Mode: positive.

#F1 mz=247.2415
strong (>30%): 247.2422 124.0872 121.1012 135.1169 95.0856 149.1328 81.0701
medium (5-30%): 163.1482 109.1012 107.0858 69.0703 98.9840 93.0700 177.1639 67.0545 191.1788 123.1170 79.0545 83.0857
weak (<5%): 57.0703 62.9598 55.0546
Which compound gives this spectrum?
Composition C18H31+; not identified further. tR 6.9 min.
Peak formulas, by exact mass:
- m/z 55.0546 C4H7+
- m/z 57.0703 C4H9+
- m/z 67.0545 C5H7+
- m/z 69.0703 C5H9+
- m/z 79.0545 C6H7+
- m/z 81.0701 C6H9+
- m/z 83.0857 C6H11+
- m/z 93.0700 C7H9+
- m/z 95.0856 C7H11+
- m/z 107.0858 C8H11+
- m/z 109.1012 C8H13+
- m/z 121.1012 C9H13+
- m/z 123.1170 C9H15+
- m/z 135.1169 C10H15+
- m/z 149.1328 C11H17+ (loss of C7H14)
- m/z 163.1482 C12H19+ (loss of C6H12)
- m/z 177.1639 C13H21+ (loss of C5H10)
- m/z 191.1788 C14H23+ (loss of C4H8)
- m/z 247.2422 C18H31+ (precursor)

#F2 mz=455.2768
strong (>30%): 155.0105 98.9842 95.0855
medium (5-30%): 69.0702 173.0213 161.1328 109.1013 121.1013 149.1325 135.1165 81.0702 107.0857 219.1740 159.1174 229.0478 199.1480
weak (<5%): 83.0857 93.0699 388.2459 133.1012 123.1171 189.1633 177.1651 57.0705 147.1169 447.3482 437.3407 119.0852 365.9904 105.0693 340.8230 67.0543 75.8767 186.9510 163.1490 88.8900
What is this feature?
A weak lead: LPG O-15:1, C21H43O8P, [M+H]+. tR 6.8 min.
Peak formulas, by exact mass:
- m/z 57.0705 C4H9+
- m/z 69.0702 C5H9+
- m/z 81.0702 C6H9+
- m/z 83.0857 C6H11+
- m/z 93.0699 C7H9+
- m/z 95.0855 C7H11+
- m/z 98.9842 H4O4P+
- m/z 107.0857 C8H11+
- m/z 109.1013 C8H13+
- m/z 121.1013 C9H13+
- m/z 123.1171 C9H15+
- m/z 133.1012 C10H13+
- m/z 135.1165 C10H15+
- m/z 149.1325 C11H17+
- m/z 155.0105 C3H8O5P+
- m/z 159.1174 C12H15+
- m/z 161.1328 C12H17+
- m/z 173.0213 C3H10O6P+
- m/z 189.1633 C14H21+
- m/z 199.1480 C15H19+
- m/z 219.1740 C15H23O+
- m/z 229.0478 C6H14O7P+

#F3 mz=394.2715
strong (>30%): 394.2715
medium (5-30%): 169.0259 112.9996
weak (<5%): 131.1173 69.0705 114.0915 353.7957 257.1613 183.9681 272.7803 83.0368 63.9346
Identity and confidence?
Tentative composition C19H41NO5P+. A better scan would help confirm this. tR 6.9 min.
Possible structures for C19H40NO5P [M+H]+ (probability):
- hexadecyl methyl 2-nitrosoethyl phosphate, CCCCCCCCCCCCCCCCOP(=O)(OC)OCCN=O: 0.11
- CCCCCCCCCCCCCCC1OP(=O)(OC)OC1C(N)CO: 0.04
- other: 0.85
Peak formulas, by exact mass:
- m/z 69.0705 C5H9+
- m/z 112.9996 CH6O4P+
- m/z 114.0915 C6H12NO+
- m/z 169.0259 C4H10O5P+
- m/z 394.2715 C19H41NO5P+ (precursor)

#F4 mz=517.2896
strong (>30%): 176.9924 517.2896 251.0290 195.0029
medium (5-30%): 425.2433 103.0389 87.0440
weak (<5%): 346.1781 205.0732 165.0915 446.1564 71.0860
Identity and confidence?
A weak lead: LPG O-18:2, C24H47O8P, [M+Na]+. tR 6.9 min.
Peak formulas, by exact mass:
- m/z 71.0860 C5H11+
- m/z 87.0440 C4H7O2+
- m/z 103.0389 C4H7O3+
- m/z 165.0915 C10H13O2+
- m/z 176.9924 C3H7NaO5P+
- m/z 195.0029 C3H9NaO6P+
- m/z 251.0290 C6H13NaO7P+
- m/z 517.2896 C24H47NaO8P+ (precursor)

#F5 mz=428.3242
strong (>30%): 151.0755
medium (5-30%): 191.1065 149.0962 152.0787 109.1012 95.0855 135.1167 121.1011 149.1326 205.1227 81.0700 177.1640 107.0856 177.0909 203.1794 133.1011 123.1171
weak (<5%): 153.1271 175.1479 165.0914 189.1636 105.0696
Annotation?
Composition C28H43O3+; not identified further. Class: Prenol lipids. What was isolated is the M+1 isotope of that ion. tR 6.9 min.

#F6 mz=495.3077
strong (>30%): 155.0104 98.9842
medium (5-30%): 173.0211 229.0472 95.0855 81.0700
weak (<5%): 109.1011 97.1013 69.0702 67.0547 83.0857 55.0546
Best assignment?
Ion C24H48O8P+, likely [M+H]+ of C24H47O8P; structure open. Class: Glycerophospholipids. tR 6.8 min.
Peak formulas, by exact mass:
- m/z 67.0547 C5H7+
- m/z 69.0702 C5H9+
- m/z 81.0700 C6H9+
- m/z 95.0855 C7H11+
- m/z 97.1013 C7H13+
- m/z 98.9842 H4O4P+
- m/z 109.1011 C8H13+
- m/z 155.0104 C3H8O5P+
- m/z 173.0211 C3H10O6P+
- m/z 229.0472 C6H14O7P+

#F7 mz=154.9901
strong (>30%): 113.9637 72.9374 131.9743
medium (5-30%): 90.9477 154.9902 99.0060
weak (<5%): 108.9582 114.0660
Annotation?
Reads as inorganic or metal-containing ion. tR 6.9 min.

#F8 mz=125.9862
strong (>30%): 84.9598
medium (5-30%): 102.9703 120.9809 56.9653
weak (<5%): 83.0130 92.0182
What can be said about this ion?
Likely calcium adduct ion: CaC3H4NO2+. tR 6.8 min.

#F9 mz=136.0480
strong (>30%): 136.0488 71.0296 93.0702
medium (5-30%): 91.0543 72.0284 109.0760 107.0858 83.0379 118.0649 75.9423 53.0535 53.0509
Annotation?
No confident match or formula. tR 7.0 min.

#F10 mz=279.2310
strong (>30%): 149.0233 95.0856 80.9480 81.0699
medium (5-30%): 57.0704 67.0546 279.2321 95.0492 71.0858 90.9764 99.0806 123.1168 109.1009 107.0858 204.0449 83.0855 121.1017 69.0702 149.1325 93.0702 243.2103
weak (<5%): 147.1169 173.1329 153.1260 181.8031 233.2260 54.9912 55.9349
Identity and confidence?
Tentative composition C18H31O2+. tR 7.0 min.
Peak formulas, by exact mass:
- m/z 57.0704 C4H9+
- m/z 67.0546 C5H7+
- m/z 69.0702 C5H9+
- m/z 71.0858 C5H11+
- m/z 81.0699 C6H9+
- m/z 83.0855 C6H11+
- m/z 93.0702 C7H9+
- m/z 95.0492 C6H7O+
- m/z 95.0856 C7H11+
- m/z 99.0806 C6H11O+
- m/z 107.0858 C8H11+
- m/z 109.1009 C8H13+
- m/z 121.1017 C9H13+
- m/z 123.1168 C9H15+
- m/z 147.1169 C11H15+
- m/z 149.1325 C11H17+
- m/z 243.2103 C18H27+ (loss of 2 H2O)
- m/z 279.2321 C18H31O2+ (precursor)

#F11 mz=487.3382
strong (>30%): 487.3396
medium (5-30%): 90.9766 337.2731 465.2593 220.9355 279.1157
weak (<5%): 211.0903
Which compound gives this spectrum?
Tentative composition C28H48NaO5+. Another ion of the same compound would help confirm this. tR 6.8 min.

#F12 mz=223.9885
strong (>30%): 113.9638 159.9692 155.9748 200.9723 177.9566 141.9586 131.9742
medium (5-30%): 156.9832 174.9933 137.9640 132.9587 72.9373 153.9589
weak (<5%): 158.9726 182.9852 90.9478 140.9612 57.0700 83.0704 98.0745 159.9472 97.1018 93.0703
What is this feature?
Reads as inorganic or metal-containing ion. tR 6.9 min.

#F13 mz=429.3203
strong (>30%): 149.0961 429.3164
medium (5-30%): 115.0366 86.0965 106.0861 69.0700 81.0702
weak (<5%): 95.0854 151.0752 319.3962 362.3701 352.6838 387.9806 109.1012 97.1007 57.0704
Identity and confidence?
Ion C22H46NaO6+, likely [M+Na]+ of C22H46O6; structure open. tR 6.8 min.
Peak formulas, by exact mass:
- m/z 69.0700 C5H9+
- m/z 81.0702 C6H9+
- m/z 95.0854 C7H11+
- m/z 115.0366 C3H8NaO3+
- m/z 149.0961 C10H13O+
- m/z 429.3164 C22H46NaO6+ (precursor)

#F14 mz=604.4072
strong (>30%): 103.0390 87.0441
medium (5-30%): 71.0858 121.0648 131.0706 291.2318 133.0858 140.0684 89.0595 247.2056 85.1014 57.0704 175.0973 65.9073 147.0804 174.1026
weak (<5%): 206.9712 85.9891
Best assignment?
[M+NH4]+ of C31H54O10; best candidate, uncertain: CCCCCCCCCc1ccc(OCCOCCOCCOCCOCCOCCOCCOCC(=O)O)cc1. Class: Phenol ethers. tR 6.9 min.
Possible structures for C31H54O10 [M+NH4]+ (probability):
- CCCCCCCCCc1ccc(OCCOCCOCCOCCOCCOCCOCCOCC(=O)O)cc1: 0.50
- CCC(C)CCC(CC)c1ccc(OCCOCCOCCOCCOCCOCCOCCOCC(=O)O)cc1: 0.07
- other: 0.43
Peak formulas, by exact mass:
- m/z 57.0704 C4H9+
- m/z 71.0858 C5H11+
- m/z 85.1014 C6H13+
- m/z 87.0441 C4H7O2+
- m/z 89.0595 C4H9O2+
- m/z 103.0390 C4H7O3+
- m/z 121.0648 C8H9O+
- m/z 131.0706 C6H11O3+
- m/z 133.0858 C6H13O3+
- m/z 147.0804 C10H11O+
- m/z 175.0973 C8H15O4+
- m/z 247.2056 C17H27O+
- m/z 291.2318 C19H31O2+

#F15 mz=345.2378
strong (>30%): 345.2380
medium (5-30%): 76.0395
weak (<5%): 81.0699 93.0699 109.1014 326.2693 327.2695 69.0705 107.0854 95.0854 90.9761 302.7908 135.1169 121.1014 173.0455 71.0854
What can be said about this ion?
Tentative formulas, best first: C17H33N2O5+ (score 0.69, explains 72%). Top candidate: [M+H]+ of C17H32N2O5. If C17H33N2O5+: main product ions: 135.1169 C10H15+, 121.1014 C9H13+, 109.1014 C8H13+, 107.0854 C8H11+, 95.0854 C7H11+, 93.0699 C7H9+, 81.0699 C6H9+, 76.0395 C2H6NO2+, 71.0854 C5H11+, 69.0705 C5H9+. tR 6.9 min.

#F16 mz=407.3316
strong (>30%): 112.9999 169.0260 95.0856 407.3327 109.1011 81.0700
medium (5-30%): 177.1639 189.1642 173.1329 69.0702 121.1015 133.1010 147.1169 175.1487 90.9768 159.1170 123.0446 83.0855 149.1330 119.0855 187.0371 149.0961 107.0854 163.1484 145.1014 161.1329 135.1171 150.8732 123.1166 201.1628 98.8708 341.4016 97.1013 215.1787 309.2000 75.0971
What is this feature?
Tentative composition C29H43O+. A better scan would help confirm this. tR 6.8 min.
Peak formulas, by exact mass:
- m/z 69.0702 C5H9+
- m/z 81.0700 C6H9+
- m/z 83.0855 C6H11+
- m/z 95.0856 C7H11+
- m/z 97.1013 C7H13+
- m/z 107.0854 C8H11+
- m/z 109.1011 C8H13+
- m/z 119.0855 C9H11+
- m/z 121.1015 C9H13+
- m/z 123.1166 C9H15+
- m/z 133.1010 C10H13+
- m/z 135.1171 C10H15+
- m/z 145.1014 C11H13+
- m/z 147.1169 C11H15+
- m/z 149.0961 C10H13O+
- m/z 149.1330 C11H17+
- m/z 159.1170 C12H15+
- m/z 161.1329 C12H17+
- m/z 163.1484 C12H19+
- m/z 173.1329 C13H17+
- m/z 175.1487 C13H19+
- m/z 177.1639 C13H21+
- m/z 189.1642 C14H21+
- m/z 201.1628 C15H21+
- m/z 215.1787 C16H23+
- m/z 407.3327 C29H43O+ (precursor)
